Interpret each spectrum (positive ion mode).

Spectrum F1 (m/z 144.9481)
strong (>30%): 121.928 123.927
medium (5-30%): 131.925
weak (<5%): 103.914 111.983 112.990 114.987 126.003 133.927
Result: Likely inorganic or metal-containing ion. Eluted at 330 s.

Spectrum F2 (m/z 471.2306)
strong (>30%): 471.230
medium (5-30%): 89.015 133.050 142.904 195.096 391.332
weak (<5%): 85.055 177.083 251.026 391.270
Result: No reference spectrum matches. No formula scored well. Low-mass fragments fit 133.050 C5H9O4+. Eluted at 346 s.

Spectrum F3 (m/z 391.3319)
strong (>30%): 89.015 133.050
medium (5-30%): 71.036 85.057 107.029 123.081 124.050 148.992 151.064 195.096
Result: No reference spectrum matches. No formula scored well. Low-mass fragments fit 133.050 C6H5N4+, 123.081 C8H11O+. Eluted at 348 s.

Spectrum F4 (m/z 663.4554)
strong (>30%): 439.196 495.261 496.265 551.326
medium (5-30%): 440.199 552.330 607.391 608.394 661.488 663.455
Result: The ion is C42H64O4P+. A better scan would help confirm this. Eluted at 397 s.

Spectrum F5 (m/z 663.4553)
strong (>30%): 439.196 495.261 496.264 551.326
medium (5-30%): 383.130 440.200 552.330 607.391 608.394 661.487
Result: The ion is C42H64O4P+. A better scan would help confirm this. Eluted at 399 s.

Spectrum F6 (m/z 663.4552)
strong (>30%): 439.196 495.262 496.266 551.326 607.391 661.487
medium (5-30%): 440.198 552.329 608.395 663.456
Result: Tentative composition C42H64O4P+. This ion alone may not settle the call. Eluted at 404 s.

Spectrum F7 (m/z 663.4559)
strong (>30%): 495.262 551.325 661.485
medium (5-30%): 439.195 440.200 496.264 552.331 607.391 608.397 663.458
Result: Tentative composition C42H64O4P+. This ion alone may not settle the call. Eluted at 406 s.

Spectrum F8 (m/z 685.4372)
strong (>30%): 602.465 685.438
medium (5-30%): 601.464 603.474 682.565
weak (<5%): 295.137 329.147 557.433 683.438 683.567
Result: Tentative composition C42H63NaO4P+. This ion alone may not settle the call. Eluted at 457 s.

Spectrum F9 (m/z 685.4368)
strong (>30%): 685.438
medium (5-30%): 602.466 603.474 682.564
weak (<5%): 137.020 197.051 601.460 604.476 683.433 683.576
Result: Tentative composition C42H63NaO4P+. This ion alone may not settle the call. Eluted at 459 s.

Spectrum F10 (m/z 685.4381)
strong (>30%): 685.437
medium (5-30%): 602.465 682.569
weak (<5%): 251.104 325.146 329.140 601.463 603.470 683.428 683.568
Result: Tentative composition C42H63NaO4P+. This ion alone may not settle the call. Eluted at 462 s.

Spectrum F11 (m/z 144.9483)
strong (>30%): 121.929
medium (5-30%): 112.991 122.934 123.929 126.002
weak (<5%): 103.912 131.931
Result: Likely inorganic or metal-containing ion. Eluted at 463 s.

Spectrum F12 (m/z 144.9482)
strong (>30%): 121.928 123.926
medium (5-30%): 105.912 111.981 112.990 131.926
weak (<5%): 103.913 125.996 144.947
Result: Likely inorganic or metal-containing ion. Eluted at 464 s.

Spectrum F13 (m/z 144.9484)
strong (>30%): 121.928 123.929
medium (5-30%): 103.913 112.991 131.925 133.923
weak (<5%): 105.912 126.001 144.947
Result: Likely inorganic or metal-containing ion. Eluted at 468 s.

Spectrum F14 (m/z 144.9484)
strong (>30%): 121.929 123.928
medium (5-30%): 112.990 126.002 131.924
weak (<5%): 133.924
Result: Likely inorganic or metal-containing ion. Eluted at 470 s.

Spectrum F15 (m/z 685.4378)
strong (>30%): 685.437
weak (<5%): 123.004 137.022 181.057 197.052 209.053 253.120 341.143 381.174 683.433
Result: The ion is C42H63NaO4P+. This ion alone may not settle the call. Eluted at 494 s.

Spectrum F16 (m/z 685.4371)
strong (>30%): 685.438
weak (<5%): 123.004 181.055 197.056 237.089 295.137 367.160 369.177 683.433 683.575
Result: The ion is C42H63NaO4P+. This ion alone may not settle the call. Eluted at 496 s.

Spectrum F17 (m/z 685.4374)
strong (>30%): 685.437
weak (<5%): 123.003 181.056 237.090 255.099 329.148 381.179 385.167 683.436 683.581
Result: The ion is C42H63NaO4P+. This ion alone may not settle the call. Eluted at 499 s.

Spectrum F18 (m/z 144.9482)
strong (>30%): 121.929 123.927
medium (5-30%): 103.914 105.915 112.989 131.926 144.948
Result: Likely inorganic or metal-containing ion. Eluted at 502 s.

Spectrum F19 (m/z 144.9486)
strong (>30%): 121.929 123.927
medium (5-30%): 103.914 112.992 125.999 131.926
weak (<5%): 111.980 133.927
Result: Likely inorganic or metal-containing ion. Eluted at 504 s.

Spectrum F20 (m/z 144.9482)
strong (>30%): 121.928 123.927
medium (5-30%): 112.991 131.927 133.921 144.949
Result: Likely inorganic or metal-containing ion. Eluted at 507 s.

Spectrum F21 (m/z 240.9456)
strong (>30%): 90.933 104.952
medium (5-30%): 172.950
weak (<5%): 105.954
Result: Likely inorganic or metal-containing ion. Eluted at 525 s.

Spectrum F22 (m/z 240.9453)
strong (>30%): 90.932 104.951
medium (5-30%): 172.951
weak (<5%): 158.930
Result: Likely inorganic or metal-containing ion. Eluted at 529 s.

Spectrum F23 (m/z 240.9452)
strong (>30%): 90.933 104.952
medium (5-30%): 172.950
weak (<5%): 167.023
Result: Likely inorganic or metal-containing ion. Eluted at 532 s.

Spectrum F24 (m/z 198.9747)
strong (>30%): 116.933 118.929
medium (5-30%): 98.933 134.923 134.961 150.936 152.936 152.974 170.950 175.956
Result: Likely inorganic or metal-containing ion. Eluted at 539 s.

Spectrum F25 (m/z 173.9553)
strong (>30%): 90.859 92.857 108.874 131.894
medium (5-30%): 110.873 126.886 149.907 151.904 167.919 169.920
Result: Likely inorganic or metal-containing ion. Eluted at 542 s.

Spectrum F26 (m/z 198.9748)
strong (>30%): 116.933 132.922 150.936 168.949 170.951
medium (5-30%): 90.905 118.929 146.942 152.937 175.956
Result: Likely inorganic or metal-containing ion. Eluted at 544 s.

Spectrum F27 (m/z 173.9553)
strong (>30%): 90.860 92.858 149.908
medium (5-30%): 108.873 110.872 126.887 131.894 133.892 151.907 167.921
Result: Likely inorganic or metal-containing ion. Eluted at 544 s.

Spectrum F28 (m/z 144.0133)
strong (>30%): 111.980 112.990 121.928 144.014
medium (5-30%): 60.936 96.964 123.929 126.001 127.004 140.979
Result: Likely inorganic or metal-containing ion. Eluted at 545 s.

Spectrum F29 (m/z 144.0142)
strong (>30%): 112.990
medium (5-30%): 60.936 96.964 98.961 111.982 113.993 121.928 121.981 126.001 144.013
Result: Likely inorganic or metal-containing ion. Eluted at 547 s.

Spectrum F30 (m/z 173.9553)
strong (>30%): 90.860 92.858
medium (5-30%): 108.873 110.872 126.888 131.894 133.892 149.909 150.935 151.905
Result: Likely inorganic or metal-containing ion. Eluted at 548 s.

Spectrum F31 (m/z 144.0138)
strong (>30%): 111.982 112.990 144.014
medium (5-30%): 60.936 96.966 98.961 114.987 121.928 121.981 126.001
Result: Likely inorganic or metal-containing ion. Eluted at 549 s.

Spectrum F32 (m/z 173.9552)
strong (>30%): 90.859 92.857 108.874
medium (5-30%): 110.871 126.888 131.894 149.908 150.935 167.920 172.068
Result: Likely inorganic or metal-containing ion. Eluted at 550 s.

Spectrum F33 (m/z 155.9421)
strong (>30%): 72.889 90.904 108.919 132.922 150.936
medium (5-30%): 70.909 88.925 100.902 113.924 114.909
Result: Likely inorganic or metal-containing ion. Eluted at 550 s.

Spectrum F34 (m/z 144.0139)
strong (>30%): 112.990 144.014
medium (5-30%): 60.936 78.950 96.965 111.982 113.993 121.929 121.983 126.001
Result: Likely inorganic or metal-containing ion. Eluted at 551 s.

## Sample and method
Source: Pseudo-nitzschia multistriata
MS platform: impact HD
Extract: methanol; C18 solid phase extraction
Material: culture supernatant (exometabolome)
Project: Pseudo-nitzschia multistriata
Tags: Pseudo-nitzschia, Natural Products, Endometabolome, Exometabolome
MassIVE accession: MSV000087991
